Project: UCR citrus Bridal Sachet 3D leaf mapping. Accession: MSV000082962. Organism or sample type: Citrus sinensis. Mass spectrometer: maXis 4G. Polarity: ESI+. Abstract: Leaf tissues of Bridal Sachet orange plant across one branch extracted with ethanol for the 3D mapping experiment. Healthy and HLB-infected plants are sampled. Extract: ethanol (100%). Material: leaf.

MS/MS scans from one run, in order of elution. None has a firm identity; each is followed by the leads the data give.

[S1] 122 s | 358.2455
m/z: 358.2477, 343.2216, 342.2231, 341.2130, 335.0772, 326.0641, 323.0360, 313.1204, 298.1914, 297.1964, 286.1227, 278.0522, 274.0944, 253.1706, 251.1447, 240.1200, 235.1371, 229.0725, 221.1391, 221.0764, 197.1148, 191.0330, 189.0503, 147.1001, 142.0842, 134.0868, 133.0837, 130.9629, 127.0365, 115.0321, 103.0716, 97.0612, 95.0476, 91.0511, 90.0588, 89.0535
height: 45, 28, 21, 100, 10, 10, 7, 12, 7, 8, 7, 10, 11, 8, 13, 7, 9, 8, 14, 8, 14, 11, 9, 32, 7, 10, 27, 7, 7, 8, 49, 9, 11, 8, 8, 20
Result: Ion formula C15H36NO8+; adduct and structure open. A better scan would help confirm this.

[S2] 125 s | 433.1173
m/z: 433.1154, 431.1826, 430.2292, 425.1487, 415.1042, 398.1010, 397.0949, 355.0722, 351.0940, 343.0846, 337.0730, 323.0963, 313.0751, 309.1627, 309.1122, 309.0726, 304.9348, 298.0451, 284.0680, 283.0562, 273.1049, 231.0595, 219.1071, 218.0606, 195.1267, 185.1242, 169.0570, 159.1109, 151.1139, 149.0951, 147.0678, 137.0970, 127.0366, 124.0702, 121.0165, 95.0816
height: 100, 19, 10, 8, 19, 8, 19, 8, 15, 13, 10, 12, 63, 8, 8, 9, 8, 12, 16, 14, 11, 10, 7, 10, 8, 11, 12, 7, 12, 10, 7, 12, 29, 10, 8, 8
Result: Mass differences fit H2O to 415.1042, 2 H2O to 397.0949, C6H6 to 355.0722. By mass alone: 137.0970 C9H13O+. Candidate ion formulas, none certain: C19H21N4O6S+, score 0.23.

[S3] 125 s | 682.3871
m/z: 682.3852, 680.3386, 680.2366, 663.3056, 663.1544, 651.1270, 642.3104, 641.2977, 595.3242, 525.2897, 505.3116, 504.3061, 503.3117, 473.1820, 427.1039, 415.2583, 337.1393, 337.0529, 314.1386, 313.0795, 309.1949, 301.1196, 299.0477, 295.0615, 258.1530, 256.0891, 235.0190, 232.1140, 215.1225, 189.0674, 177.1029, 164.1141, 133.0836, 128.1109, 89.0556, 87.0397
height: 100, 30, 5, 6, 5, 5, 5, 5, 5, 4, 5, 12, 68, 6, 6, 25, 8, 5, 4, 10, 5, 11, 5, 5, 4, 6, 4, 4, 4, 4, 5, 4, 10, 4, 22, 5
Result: Ion formula C28H60NO17+; adduct and structure open. A better scan would help confirm this.

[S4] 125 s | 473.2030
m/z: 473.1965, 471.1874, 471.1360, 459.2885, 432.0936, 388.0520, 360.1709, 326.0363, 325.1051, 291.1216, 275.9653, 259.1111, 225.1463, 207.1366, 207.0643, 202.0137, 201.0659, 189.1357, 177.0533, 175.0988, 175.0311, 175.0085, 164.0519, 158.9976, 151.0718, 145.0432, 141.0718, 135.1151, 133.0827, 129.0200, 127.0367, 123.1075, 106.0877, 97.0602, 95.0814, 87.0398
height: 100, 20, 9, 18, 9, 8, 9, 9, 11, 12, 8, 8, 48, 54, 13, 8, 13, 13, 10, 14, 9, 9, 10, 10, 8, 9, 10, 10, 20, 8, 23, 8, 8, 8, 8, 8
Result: Tentative composition C22H33O11+. A better scan would help confirm this.

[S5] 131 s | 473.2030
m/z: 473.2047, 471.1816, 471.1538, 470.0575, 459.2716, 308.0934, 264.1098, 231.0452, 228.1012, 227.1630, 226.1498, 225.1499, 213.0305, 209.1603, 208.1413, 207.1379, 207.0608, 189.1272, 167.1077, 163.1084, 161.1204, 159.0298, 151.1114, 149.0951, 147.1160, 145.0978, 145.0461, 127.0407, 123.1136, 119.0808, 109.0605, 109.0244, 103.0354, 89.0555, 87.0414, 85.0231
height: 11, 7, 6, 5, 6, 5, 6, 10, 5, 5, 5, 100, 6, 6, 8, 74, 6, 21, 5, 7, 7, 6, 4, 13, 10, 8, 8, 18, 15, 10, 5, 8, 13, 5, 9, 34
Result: Tentative composition C22H33O11+. A better scan would help confirm this.

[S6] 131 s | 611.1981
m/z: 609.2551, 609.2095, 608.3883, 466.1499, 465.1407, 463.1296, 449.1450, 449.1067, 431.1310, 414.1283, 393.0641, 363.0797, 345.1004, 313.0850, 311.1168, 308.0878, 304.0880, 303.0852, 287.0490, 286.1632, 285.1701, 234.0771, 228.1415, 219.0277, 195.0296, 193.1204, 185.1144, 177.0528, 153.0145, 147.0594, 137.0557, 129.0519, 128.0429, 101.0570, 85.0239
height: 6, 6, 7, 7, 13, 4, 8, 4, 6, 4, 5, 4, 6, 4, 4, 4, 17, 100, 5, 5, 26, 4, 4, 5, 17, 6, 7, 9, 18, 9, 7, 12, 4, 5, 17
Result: [M+H]+ of C28H34O15; probably Hesperidin, COc1ccc(C2CC(=O)c3c(O)cc(OC4OC(COC5OC(C)C(O)C(O)C5O)C(O)C(O)C4O)cc3O2)cc1O or a near isomer. Class: Flavonoids.
Ranked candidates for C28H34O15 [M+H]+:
Hesperidin, COc1ccc(C2CC(=O)c3c(O)cc(OC4OC(COC5OC(C)C(O)C(O)C5O)C(O)C(O)C4O)cc3O2)cc1O: 10%
COc1ccc(C2CC(=O)c3c(O)cc(OC4OC(C)C(O)C(O)C4OC4OC(CO)C(O)C(O)C4O)cc3O2)cc1O: 10%
Clematin, COc1cc(C2CC(=O)c3c(O)cc(OC4OC(COC5OC(C)C(O)C(O)C5O)C(O)C(O)C4O)cc3O2)ccc1O: 7%
COc1ccc(C=CC(=O)c2c(O)cc(OC3OC(CO)C(O)C(O)C3OC3OC(C)C(O)C(O)C3O)cc2O)cc1O: 7%
COc1cc(O)cc(C2CC(=O)c3c(O)cc(OC4OC(CO)C(O)C(O)C4OC4OC(C)C(O)C(O)C4O)cc3O2)c1: 6%
something else: 60%
Peak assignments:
177.0528 = C10H9O3+
193.1204 = C12H17O2+
195.0296 = C9H7O5+
219.0277 = C11H7O5+
285.1701 = C15H25O5+
303.0852 = C16H15O6+
313.0850 = C21H13O3+
345.1004 = C11H21O12+
393.0641 = C14H17O13+
431.1310 = C22H23O9+
449.1067 = C21H21O11+
449.1450 = C22H25O10+
465.1407 = C22H25O11+

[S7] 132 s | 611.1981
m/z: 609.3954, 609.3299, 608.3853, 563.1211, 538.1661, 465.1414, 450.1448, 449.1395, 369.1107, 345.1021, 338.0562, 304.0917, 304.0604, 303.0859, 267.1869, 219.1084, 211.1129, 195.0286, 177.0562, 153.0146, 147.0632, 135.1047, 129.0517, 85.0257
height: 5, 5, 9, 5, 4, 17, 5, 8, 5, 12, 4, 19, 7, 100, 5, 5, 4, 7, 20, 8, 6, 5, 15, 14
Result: Ion formula C28H35O15+; adduct and structure open. A better scan would help confirm this.
Ranked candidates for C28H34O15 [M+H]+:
Hesperidin, COc1ccc(C2CC(=O)c3c(O)cc(OC4OC(COC5OC(C)C(O)C(O)C5O)C(O)C(O)C4O)cc3O2)cc1O: 10%
Neohesperidin, COc1ccc(C2CC(=O)c3c(O)cc(OC4OC(CO)C(O)C(O)C4OC4OC(C)C(O)C(O)C4O)cc3O2)cc1O: 4%
COc1cc(O)cc(C2CC(=O)c3c(O)cc(OC4OC(CO)C(O)C(O)C4OC4OC(C)C(O)C(O)C4O)cc3O2)c1: 3%
COc1ccc(C=CC(=O)c2c(O)cc(OC3OC(CO)C(O)C(O)C3OC3OC(C)C(O)C(O)C3O)cc2O)cc1O: 3%
something else: 80%
Peak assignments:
147.0632 = C6H11O4+
195.0286 = C9H7O5+
211.1129 = C15H15O+
303.0859 = C16H15O6+
345.1021 = C11H21O12+
449.1395 = C22H25O10+
465.1414 = C22H25O11+

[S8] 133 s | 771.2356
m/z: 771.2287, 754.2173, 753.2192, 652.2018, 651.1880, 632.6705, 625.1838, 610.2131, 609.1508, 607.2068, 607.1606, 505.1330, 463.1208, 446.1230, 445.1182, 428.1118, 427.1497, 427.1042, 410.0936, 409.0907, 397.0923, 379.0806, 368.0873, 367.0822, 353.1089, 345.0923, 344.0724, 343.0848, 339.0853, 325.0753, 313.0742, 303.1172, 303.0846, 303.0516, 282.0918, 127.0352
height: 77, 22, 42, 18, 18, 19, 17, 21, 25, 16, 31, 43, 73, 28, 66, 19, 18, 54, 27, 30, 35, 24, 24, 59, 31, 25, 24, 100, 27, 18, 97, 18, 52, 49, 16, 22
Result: [M+H]+ of C34H42O20; a weak lead is 7-O-[alpha-rhamnosyl-(1->2)-glucosyl]isoscoparin, COc1cc(-c2cc(=O)c3c(O)c(C4OC(CO)C(O)C(O)C4O)c(OC4OC(CO)C(O)C(O)C4OC4OC(C)C(O)C(O)C4O)cc3o2)ccc1O or something close to it. Class: Flavonoids.
Peak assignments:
303.0516 = C15H11O7+
303.0846 = C16H15O6+
303.1172 = C24H15+
313.0742 = C10H17O11+
325.0753 = C11H17O11+
339.0853 = C19H15O6+
343.0848 = C11H19O12+
353.1089 = C13H21O11+
379.0806 = C21H15O7+
409.0907 = C22H17O8+
445.1182 = C15H25O15+
463.1208 = C22H23O11+
505.1330 = C24H25O12+
607.1606 = C28H31O15+
625.1838 = C32H33O13+
651.1880 = C30H35O16+
753.2192 = C34H41O19+
771.2287 = precursor

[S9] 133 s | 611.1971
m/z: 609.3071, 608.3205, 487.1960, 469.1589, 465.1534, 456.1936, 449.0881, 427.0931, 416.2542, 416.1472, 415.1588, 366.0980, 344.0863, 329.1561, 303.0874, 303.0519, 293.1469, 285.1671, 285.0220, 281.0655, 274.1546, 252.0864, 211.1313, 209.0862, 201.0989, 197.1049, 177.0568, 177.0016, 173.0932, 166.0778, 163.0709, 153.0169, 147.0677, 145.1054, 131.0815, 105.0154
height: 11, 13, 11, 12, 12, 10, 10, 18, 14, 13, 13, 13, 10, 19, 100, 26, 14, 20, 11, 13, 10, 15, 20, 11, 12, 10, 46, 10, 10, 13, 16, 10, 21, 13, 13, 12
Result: [M+H]+ of C28H34O15; a weak lead is Hesperidin, COc1ccc(C2CC(=O)c3c(O)cc(OC4OC(COC5OC(C)C(O)C(O)C5O)C(O)C(O)C4O)cc3O2)cc1O or something close to it. Class: Flavonoids.
Ranked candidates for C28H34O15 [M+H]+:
Hesperidin, COc1ccc(C2CC(=O)c3c(O)cc(OC4OC(COC5OC(C)C(O)C(O)C5O)C(O)C(O)C4O)cc3O2)cc1O: 31%
Neohesperidin, COc1ccc(C2CC(=O)c3c(O)cc(OC4OC(CO)C(O)C(O)C4OC4OC(C)C(O)C(O)C4O)cc3O2)cc1O: 4%
something else: 65%
Peak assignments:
153.0169 = C7H5O4+
177.0016 = C5H5O7+
211.1313 = C12H19O3+
281.0655 = C13H13O7+
285.0220 = C11H9O9+
285.1671 = C15H25O5+
303.0519 = C8H15O12+
303.0874 = C16H15O6+
329.1561 = C16H25O7+
415.1588 = C19H27O10+
449.0881 = C17H21O14+
465.1534 = C26H25O8+
487.1960 = C26H31O9+

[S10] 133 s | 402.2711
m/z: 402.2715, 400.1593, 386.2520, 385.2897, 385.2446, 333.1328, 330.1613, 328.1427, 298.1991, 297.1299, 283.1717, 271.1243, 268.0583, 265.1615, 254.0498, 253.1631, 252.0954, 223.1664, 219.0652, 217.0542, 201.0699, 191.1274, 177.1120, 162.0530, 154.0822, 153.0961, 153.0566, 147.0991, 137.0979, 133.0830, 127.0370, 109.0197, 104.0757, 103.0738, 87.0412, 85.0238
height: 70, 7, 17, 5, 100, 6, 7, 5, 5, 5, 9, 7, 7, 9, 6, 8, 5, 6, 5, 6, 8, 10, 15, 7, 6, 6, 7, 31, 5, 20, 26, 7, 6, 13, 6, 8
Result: Likely formula C17H36O9 ([M+NH4]+, ion C17H40NO9+). A better scan would help confirm this.
Ranked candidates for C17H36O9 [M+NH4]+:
COCCOCCOCCOCCOCCOCCOCCOCCO: 47%
something else: 53%
Peak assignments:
103.0738 = C5H11O2+
127.0370 = C6H7O3+
162.0530 = C9H8NO2+
177.1120 = C8H17O4+
191.1274 = C9H19O4+
217.0542 = C5H13O9+
223.1664 = C14H23O2+
253.1631 = C11H25O6+
283.1717 = C12H27O7+
298.1991 = C16H28NO4+
385.2446 = C17H37O9+
402.2715 = precursor

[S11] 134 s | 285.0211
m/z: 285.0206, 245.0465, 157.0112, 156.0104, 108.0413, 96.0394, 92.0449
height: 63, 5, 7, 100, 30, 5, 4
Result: Likely Sulfachloropyridazine, Nc1ccc(S(=O)(=O)Nc2ccc(Cl)nn2)cc1 (C10H9ClN4O2S, [M+H]+). Class: Benzene and substituted derivatives.
Ranked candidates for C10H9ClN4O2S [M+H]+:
Sulfachloropyridazine, Nc1ccc(S(=O)(=O)Nc2ccc(Cl)nn2)cc1: 75%
Sulfaclozine, Nc1ccc(S(=O)(=O)Nc2cncc(Cl)n2)cc1: 11%
something else: 14%
Peak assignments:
156.0104 = C6H6NO2S+ from *S(=O)(=O)c1ccc(N)cc1
285.0206 = precursor

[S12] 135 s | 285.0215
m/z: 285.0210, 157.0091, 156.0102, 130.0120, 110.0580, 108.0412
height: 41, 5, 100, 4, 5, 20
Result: Likely Sulfachloropyridazine, Nc1ccc(S(=O)(=O)Nc2ccc(Cl)nn2)cc1 (C10H9ClN4O2S, [M+H]+). Class: Benzene and substituted derivatives.
Ranked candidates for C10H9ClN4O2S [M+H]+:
Sulfachloropyridazine, Nc1ccc(S(=O)(=O)Nc2ccc(Cl)nn2)cc1: 88%
Sulfaclozine, Nc1ccc(S(=O)(=O)Nc2cncc(Cl)n2)cc1: 4%
something else: 8%
Peak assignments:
156.0102 = C6H6NO2S+ from *S(=O)(=O)c1ccc(N)cc1
285.0210 = precursor

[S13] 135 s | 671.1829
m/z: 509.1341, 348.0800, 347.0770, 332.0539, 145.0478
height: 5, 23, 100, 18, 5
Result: Likely formula C29H34O18 ([M+H]+, ion C29H35O18+). Class: Flavonoids.
Ranked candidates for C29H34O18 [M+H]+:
COc1cc(-c2oc3cc(O)c(OC)c(O)c3c(=O)c2OC2OC(COC3OC(CO)C(O)C(O)C3O)C(O)C(O)C2O)ccc1O: 8%
Limocitrin 3-O-sophoroside, COc1cc(-c2oc3c(OC)c(O)cc(O)c3c(=O)c2OC2OC(CO)C(O)C(O)C2OC2OC(CO)C(O)C(O)C2O)ccc1O: 3%
COc1cc(-c2oc3c(OC)c(O)cc(O)c3c(=O)c2OC2OC(COC3OC(CO)C(O)C(O)C3O)C(O)C(O)C2O)ccc1O (in silico): 3%
something else: 86%
Peak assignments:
145.0478 = C6H9O4+
347.0770 = C17H15O8+

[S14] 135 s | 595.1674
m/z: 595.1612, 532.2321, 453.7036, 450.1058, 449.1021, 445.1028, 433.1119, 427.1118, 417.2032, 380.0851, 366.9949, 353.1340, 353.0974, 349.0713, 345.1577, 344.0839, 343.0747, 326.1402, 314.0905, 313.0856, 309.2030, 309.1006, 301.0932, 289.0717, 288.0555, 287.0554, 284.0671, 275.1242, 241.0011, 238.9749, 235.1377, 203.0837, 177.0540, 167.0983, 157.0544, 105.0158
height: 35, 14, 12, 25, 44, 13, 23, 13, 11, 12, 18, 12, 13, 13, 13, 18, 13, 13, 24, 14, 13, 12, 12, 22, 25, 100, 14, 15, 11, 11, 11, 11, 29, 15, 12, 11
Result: Tentative composition C27H31O15+.
Peak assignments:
177.0540 = C10H9O3+
203.0837 = C16H11+
275.1242 = C16H19O4+
287.0554 = C15H11O6+
289.0717 = C15H13O6+
301.0932 = C13H17O8+
313.0856 = C21H13O3+
353.0974 = C20H17O6+
353.1340 = C21H21O5+
427.1118 = C26H19O6+
433.1119 = C21H21O10+
449.1021 = C21H21O11+
595.1612 = precursor

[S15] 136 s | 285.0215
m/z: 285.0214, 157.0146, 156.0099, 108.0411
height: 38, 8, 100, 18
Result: Likely Sulfachloropyridazine, Nc1ccc(S(=O)(=O)Nc2ccc(Cl)nn2)cc1 (C10H9ClN4O2S, [M+H]+). Class: Benzene and substituted derivatives.
Ranked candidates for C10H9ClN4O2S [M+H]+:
Sulfachloropyridazine, Nc1ccc(S(=O)(=O)Nc2ccc(Cl)nn2)cc1: 90%
Sulfaclozine, Nc1ccc(S(=O)(=O)Nc2cncc(Cl)n2)cc1: 4%
something else: 6%
Peak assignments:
156.0099 = C6H6NO2S+ from *S(=O)(=O)c1ccc(N)cc1
285.0214 = precursor
